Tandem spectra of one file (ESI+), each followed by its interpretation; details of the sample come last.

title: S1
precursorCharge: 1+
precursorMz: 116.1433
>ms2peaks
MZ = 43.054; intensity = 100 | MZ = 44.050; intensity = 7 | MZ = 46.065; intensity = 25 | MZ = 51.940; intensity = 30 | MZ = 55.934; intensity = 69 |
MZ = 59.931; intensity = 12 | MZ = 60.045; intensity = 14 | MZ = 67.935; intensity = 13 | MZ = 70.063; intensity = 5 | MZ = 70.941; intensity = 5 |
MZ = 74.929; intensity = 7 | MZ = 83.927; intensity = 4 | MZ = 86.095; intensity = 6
Ion C7H18N+, likely [M+H]+ of C7H17N; structure open. Much of the strong signal is not assigned to this ion.

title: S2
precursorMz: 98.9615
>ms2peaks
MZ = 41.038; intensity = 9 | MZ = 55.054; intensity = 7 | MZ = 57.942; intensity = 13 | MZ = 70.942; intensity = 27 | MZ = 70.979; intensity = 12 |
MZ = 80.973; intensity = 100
Reads as inorganic or metal-containing ion.

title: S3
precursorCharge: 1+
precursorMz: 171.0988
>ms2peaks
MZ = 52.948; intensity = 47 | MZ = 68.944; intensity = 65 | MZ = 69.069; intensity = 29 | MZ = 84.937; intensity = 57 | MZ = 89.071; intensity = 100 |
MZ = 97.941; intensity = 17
Fragments with one fitting formula: 69.069 C5H9+. No formula scored well. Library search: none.

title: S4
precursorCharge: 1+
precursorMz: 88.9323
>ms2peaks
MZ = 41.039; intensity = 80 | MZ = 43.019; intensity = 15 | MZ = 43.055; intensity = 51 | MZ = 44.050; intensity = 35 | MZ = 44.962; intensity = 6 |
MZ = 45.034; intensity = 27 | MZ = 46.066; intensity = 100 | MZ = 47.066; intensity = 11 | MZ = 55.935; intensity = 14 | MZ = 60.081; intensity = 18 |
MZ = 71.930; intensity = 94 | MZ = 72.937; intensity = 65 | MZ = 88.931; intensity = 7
Likely iron adduct ion: FeHO2+.

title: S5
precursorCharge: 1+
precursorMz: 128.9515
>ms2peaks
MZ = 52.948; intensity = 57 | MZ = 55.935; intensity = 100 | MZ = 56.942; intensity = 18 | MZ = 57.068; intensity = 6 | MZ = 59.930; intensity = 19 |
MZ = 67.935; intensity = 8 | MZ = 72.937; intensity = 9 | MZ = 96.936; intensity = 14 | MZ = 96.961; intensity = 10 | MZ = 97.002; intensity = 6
Reads as inorganic or metal-containing ion.

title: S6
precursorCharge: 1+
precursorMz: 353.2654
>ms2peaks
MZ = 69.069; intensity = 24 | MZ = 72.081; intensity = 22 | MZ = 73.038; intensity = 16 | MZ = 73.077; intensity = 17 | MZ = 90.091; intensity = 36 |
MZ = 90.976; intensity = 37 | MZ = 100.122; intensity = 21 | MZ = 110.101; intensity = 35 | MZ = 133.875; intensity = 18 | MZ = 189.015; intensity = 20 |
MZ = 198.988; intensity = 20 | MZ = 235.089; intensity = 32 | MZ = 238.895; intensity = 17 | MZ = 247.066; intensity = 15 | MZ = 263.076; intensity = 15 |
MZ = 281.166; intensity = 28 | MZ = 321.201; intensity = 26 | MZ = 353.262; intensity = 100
Fragments with one fitting formula: 90.091 C4H12NO+, 73.077 C3H9N2+, 72.081 C4H10N+, 69.069 C5H9+. No formula scored well. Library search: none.

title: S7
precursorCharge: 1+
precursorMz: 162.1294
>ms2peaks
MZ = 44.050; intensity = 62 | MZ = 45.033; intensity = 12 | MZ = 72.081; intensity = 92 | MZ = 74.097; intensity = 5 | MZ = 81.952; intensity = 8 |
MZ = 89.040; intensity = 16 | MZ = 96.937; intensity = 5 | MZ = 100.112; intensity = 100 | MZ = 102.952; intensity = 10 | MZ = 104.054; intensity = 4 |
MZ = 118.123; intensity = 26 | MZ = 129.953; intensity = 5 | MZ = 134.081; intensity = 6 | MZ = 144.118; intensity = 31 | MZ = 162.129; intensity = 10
Precursor loses H2O to 144.118. Fragments with one fitting formula: 100.112 C6H14N+, 44.050 C2H6N+. No formula scored well. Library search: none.

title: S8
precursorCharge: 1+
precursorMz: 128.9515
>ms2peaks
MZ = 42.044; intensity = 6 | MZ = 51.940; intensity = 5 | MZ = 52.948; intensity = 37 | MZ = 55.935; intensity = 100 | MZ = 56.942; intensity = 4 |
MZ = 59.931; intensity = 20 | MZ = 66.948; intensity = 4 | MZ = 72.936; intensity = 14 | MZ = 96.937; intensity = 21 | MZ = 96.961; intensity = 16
Reads as inorganic or metal-containing ion.

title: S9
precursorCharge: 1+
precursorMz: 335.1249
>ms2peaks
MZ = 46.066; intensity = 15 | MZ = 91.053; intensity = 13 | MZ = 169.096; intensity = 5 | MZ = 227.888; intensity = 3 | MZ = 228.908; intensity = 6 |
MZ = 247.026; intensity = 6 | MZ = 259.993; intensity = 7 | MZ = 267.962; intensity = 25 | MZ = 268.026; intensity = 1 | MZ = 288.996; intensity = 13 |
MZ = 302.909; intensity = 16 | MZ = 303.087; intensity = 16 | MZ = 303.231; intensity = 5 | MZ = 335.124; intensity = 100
Fragments with one fitting formula: 91.053 C7H7+, 46.066 C2H8N+. Often a marker: 91.053 (benzyl or tropylium); isomers are possible. No formula scored well. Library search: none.

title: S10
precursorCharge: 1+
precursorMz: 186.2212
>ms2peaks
MZ = 41.039; intensity = 16; id = C3H5+ | MZ = 57.070; intensity = 39; id = C4H9+ | MZ = 74.096; intensity = 19; id = C4H12N+ | MZ = 128.143; intensity = 8; id = C8H18N+ (loss of C4H10) | MZ = 130.158; intensity = 47 |
MZ = 186.221; intensity = 100; id = C12H28N+ precursor
Composition C12H28N+; not identified further.

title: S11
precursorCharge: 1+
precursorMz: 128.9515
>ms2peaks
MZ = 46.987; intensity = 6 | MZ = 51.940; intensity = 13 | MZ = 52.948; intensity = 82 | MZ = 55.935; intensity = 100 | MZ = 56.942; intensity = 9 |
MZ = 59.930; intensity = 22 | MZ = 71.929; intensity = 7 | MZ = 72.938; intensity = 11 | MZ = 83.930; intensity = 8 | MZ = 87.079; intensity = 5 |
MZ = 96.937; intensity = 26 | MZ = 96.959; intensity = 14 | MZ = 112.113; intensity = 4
Reads as inorganic or metal-containing ion.

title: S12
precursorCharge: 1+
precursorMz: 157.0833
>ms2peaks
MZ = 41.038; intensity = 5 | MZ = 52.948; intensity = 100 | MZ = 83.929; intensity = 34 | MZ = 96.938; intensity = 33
Reads as inorganic or metal-containing ion.

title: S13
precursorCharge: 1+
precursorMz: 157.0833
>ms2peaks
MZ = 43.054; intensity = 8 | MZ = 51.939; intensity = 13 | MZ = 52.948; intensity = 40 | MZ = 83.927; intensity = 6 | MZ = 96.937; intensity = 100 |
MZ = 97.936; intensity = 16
Reads as inorganic or metal-containing ion.

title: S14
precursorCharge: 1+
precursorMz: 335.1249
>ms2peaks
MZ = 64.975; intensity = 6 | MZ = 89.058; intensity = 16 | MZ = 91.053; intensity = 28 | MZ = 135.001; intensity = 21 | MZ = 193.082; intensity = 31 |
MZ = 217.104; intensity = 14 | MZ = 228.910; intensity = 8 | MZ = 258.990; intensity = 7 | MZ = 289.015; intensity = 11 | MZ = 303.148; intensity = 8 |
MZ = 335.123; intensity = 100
[M+Na]+ of C19H20O4; a weak lead is Benzyl butyl phthalate, CCCCOC(=O)c1ccccc1C(=O)OCc1ccccc1 or something close to it.

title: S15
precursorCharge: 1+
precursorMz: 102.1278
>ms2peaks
MZ = 41.039; intensity = 13; id = C3H5+ (loss of C3H11N) | MZ = 44.051; intensity = 30 | MZ = 46.066; intensity = 55; id = C2H8N+ (loss of C4H8) | MZ = 57.070; intensity = 11; id = C4H9+ (loss of C2H7N) | MZ = 58.065; intensity = 100; id = C3H8N+ (loss of C3H8) |
MZ = 72.080; intensity = 12; id = C4H10N+ (loss of C2H6) | MZ = 74.097; intensity = 74; id = C4H12N+ (loss of C2H4) | MZ = 87.068; intensity = 6 | MZ = 102.128; intensity = 51; id = C6H16N+ precursor
[M+H]+ of C6H15N, probably Triethylamine, CCN(CC)CC.
Chance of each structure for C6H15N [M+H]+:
  80% Triethylamine, CCN(CC)CC
  20% not listed

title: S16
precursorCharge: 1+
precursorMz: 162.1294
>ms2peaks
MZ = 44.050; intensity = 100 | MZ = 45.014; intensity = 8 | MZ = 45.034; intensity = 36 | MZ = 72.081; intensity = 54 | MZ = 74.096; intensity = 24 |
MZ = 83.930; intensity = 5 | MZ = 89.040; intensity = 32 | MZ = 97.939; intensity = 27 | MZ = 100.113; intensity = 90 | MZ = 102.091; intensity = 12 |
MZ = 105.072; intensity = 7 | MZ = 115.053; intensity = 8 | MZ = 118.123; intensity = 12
Fragments with one fitting formula: 74.096 C4H12N+, 44.050 C2H6N+. No formula scored well. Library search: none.

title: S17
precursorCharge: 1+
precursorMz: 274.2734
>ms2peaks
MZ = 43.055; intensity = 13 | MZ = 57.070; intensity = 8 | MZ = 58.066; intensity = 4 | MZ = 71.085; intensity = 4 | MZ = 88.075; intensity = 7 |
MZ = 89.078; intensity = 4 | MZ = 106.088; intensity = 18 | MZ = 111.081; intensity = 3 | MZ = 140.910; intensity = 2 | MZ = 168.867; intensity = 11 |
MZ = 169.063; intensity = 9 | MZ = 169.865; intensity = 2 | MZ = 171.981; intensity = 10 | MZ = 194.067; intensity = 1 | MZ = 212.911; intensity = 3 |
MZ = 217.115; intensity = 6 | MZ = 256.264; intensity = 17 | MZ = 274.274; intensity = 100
Composition C16H36NO2+; not identified further.

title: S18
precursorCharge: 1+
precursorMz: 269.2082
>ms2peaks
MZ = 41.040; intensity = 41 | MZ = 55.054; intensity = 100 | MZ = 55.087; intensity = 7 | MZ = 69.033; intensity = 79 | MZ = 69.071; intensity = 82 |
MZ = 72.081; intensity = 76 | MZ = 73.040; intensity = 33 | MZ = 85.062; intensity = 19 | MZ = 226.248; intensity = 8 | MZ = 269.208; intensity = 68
Fragments with one fitting formula: 55.054 C4H7+. No formula scored well. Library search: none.

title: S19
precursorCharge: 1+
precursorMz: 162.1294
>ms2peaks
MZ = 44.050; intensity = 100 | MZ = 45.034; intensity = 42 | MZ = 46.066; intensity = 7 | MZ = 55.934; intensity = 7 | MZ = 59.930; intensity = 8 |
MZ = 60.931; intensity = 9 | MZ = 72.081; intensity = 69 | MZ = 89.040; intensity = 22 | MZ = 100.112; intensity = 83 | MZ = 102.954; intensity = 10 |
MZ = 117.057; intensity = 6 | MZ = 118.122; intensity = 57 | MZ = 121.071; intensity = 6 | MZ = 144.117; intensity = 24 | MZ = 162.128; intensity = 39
Fragments with one fitting formula: 100.112 C6H14N+, 44.050 C2H6N+. No formula scored well. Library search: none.

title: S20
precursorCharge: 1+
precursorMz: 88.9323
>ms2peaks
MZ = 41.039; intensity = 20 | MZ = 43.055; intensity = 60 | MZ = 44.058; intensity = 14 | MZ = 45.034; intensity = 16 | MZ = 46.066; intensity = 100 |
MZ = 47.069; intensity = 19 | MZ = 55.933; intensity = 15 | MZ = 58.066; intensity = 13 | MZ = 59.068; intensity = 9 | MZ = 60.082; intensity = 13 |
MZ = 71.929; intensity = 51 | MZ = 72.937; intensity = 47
Likely iron adduct ion: FeHO2+.

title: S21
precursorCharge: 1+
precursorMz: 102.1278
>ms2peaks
MZ = 41.039; intensity = 4; id = C3H5+ (loss of C3H11N) | MZ = 44.051; intensity = 10 | MZ = 46.029; intensity = 4 | MZ = 46.065; intensity = 57; id = C2H8N+ (loss of C4H8) | MZ = 58.066; intensity = 100; id = C3H8N+ (loss of C3H8) |
MZ = 72.081; intensity = 12; id = C4H10N+ (loss of C2H6) | MZ = 74.096; intensity = 40; id = C4H12N+ (loss of C2H4) | MZ = 102.128; intensity = 48; id = C6H16N+ precursor
[M+H]+ of C6H15N, probably Triethylamine, CCN(CC)CC.
Chance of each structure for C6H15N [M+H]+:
  80% Triethylamine, CCN(CC)CC
  20% not listed

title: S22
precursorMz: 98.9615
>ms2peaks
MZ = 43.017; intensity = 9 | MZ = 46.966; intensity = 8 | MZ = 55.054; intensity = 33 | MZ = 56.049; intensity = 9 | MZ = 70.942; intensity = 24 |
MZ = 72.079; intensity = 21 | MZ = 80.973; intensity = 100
Reads as inorganic or metal-containing ion.

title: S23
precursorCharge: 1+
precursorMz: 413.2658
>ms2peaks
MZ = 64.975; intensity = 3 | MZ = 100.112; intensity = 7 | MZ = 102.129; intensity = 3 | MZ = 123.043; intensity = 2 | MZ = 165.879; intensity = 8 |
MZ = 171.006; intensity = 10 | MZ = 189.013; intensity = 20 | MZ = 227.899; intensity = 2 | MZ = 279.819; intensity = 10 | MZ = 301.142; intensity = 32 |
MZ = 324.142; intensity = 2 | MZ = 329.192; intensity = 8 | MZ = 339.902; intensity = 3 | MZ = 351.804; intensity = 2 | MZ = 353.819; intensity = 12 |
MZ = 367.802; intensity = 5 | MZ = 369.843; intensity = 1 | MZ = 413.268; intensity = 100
[M+Na]+ of C24H38O4; a weak lead is Diisooctyl phthalate, CC(C)CCCCCOC(=O)c1ccccc1C(=O)OCCCCCC(C)C or something close to it.

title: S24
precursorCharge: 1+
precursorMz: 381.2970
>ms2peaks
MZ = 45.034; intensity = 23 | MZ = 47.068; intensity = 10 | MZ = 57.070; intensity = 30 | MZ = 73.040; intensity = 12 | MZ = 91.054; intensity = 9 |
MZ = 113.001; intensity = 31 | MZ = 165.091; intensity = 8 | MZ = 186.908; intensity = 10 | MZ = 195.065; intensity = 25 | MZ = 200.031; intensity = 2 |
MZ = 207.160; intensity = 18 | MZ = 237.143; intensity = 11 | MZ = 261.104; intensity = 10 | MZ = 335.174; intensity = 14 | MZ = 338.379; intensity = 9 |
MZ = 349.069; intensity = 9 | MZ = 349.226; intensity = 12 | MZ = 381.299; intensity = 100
Fragments with one fitting formula: 91.054 C7H7+, 73.040 C2H5N2O+, 57.070 C4H9+, 45.034 C2H5O+. Often a marker: 91.054 (benzyl or tropylium); isomers are possible. No formula scored well. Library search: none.

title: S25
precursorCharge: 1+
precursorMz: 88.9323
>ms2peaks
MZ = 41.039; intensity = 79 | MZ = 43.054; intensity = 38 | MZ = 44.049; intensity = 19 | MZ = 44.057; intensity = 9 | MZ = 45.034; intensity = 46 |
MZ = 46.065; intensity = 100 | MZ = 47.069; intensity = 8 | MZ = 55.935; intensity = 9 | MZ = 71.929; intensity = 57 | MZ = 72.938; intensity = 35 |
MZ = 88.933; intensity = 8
Likely iron adduct ion: FeHO2+.

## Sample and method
Species: Homo sapiens
MS platform: 6545 Q-TOF LC/MS
Study: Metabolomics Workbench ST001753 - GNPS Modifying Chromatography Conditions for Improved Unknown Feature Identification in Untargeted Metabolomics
